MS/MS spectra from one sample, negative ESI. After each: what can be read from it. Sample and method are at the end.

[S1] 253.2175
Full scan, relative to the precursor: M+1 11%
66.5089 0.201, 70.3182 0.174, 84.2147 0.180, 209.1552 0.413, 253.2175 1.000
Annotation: The ion is C16H29O2-. A better scan would help confirm this. tR 0.2 min. CE 77.

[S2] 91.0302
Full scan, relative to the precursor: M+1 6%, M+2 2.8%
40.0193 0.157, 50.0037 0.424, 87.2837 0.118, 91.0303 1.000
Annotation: The ion is C5H3N2-. A better scan would help confirm this. Estimated probability 0.97. tR 0.4 min. CE 77.
Peak assignments: m/z 50.0037 C3N- (loss of C2H3N); m/z 91.0303 C5H3N2- precursor

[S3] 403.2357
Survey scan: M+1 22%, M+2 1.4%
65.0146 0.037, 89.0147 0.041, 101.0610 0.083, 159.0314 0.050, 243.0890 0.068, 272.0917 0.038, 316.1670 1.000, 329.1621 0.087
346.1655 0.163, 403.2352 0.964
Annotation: Best ion formula, uncertain: C20H36NO5S-. The selected precursor is its M+1 isotope peak. tR 0.7 min. CE 77.

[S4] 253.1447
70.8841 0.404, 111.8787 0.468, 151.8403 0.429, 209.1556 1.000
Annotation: Ion C14H21O4-, likely [M-H]- of C14H22O4; structure open. The spectrum may be mixed. tR 0.3 min. CE 77.

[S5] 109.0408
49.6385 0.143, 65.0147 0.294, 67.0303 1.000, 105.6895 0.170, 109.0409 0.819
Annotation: Ion C5H5N2O-, likely [M-H]- of C5H6N2O; structure open. Estimated probability 0.99. tR 0.2 min. CE 77.
Structure candidates for C5H6N2O [M-H]-, most likely first: 0.08 1-Acetylimidazole, CC(=O)n1ccnc1; 0.07 1-(2H-imidazol-2-yl)ethanone, CC(=O)C1N=CC=N1; 0.05 N-[(Z)-2-cyanoethenyl]acetamide, CC(=O)NC=CC#N; 0.04 1-(1H-pyrazol-5-yl)ethanone, CC(=O)c1ccn[nH]1; 0.04 1-(1H-imidazol-5-yl)ethenol, C=C(O)c1cnc[nH]1; 0.72 not listed
Peak assignments: m/z 65.0147 C3HN2- (loss of C2H4O); m/z 67.0303 C3H3N2- (loss of C2H2O); m/z 109.0409 C5H5N2O- precursor

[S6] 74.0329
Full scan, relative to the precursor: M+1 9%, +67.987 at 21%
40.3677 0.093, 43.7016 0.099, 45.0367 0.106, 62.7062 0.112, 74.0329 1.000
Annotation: Best ion formula, uncertain: C3H5O2-. The selected precursor is its M+1 isotope peak. tR 0.6 min. CE 77.

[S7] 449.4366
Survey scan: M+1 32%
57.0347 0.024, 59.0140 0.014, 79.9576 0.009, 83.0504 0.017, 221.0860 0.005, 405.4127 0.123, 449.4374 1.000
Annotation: The ion is C30H57O2-. A better scan would help confirm this. tR 0.7 min. CE 77.

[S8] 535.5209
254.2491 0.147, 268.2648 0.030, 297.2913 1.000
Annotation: Ion C34H67N2O2-, likely [M-H]- of C34H68N2O2; structure open. Estimated probability 0.80. The spectrum may be mixed. tR 0.7 min. CE 77.
Structure candidates for C34H68N2O2 [M-H]-, most likely first: 0.12 N-[2-(hexadecanoylamino)ethyl]hexadecanamide, CCCCCCCCCCCCCCCC(=O)NCCNC(=O)CCCCCCCCCCCCCCC; 0.10 CCCCCCCCCCCCCCCCCC(=O)NCCNC(=O)CCCCCCCCCCCCC (in silico); 0.78 not listed
Peak assignments: m/z 254.2491 C16H32NO-; m/z 297.2913 C18H37N2O-

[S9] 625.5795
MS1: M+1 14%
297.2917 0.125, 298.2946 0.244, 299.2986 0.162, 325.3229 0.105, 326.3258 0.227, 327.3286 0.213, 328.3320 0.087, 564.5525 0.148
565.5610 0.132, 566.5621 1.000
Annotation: Best ion formula, uncertain: C38H75N2O4-. The selected precursor is its M+2 isotope peak. tR 0.7 min. CE 77.

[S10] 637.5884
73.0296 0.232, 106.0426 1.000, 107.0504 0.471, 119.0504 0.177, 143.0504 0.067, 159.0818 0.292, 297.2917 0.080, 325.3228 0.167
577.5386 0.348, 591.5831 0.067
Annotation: No annotation. The spectrum may be mixed. tR 0.7 min. CE 77.

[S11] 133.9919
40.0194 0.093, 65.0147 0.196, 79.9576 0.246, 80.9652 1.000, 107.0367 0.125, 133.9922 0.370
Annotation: [M-H]- of C3H5NO3S; a weak lead is 2-cyanoethanesulfonic acid, N#CCCS(=O)(=O)O or something close to it. Likely class: Organic sulfonic acids and derivatives. Estimated probability 0.51. The spectrum may be mixed. tR 0.3 min. CE 77.
Structure candidates for C3H5NO3S [M-H]-, most likely first: 0.46 2-cyanoethanesulfonic acid, N#CCCS(=O)(=O)O; 0.54 not listed
Peak assignments: m/z 40.0194 C2H2N- (loss of CH2O3S); m/z 80.9652 HO3S- (loss of C3H3N); m/z 133.9922 C3H4NO3S- precursor

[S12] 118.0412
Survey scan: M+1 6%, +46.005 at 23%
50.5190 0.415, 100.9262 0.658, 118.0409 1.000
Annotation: The ion is C6H4N3-. A better scan would help confirm this. tR 0.6 min. CE 77.

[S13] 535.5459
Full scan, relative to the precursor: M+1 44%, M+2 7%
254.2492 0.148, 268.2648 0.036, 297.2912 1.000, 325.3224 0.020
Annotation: Best ion formula, uncertain: C36H71O2-. Some main peaks are unassigned, so the spectrum may be mixed. tR 0.7 min. CE 77.

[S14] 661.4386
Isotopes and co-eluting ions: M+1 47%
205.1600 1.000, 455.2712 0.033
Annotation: Ion C42H62O4P-, likely [M-H]- of C42H63O4P; structure open. Likely class: Organic phosphoric acids and derivatives. Estimated probability 0.72. tR 0.7 min. CE 77.
Structure candidates for C42H63O4P [M-H]-, most likely first: 0.10 Tris(2,4-di-tert-butylphenyl)phosphate, CC(C)(C)c1ccc(OP(=O)(Oc2ccc(C(C)(C)C)cc2C(C)(C)C)Oc2ccc(C(C)(C)C)cc2C(C)(C)C)c(C(C)(C)C)c1; 0.03 tris(2,4-dibutylphenyl) phosphate, CCCCc1ccc(OP(=O)(Oc2ccc(CCCC)cc2CCCC)Oc2ccc(CCCC)cc2CCCC)c(CCCC)c1; 0.03 tris[2,6-di(butan-2-yl)phenyl] phosphate, CCC(C)c1cccc(C(C)CC)c1OP(=O)(Oc1c(C(C)CC)cccc1C(C)CC)Oc1c(C(C)CC)cccc1C(C)CC; 0.84 not listed
Peak assignments: m/z 205.1600 C14H21O-

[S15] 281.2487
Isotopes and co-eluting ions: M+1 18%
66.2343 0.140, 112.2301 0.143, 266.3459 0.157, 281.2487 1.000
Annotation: The ion is C18H33O2-. A better scan would help confirm this. tR 0.1 min. CE 77.

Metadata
Organism: Escherichia coli
Acquired on: Thermo Orbitrap Exploris 240
Preparation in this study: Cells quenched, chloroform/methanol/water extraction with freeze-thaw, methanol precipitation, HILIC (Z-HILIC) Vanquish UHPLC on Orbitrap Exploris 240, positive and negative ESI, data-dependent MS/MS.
Material: bacterial cell pellet
Time: 2 h
Strain: clinical isolate
Dose: 4x MIC
Title: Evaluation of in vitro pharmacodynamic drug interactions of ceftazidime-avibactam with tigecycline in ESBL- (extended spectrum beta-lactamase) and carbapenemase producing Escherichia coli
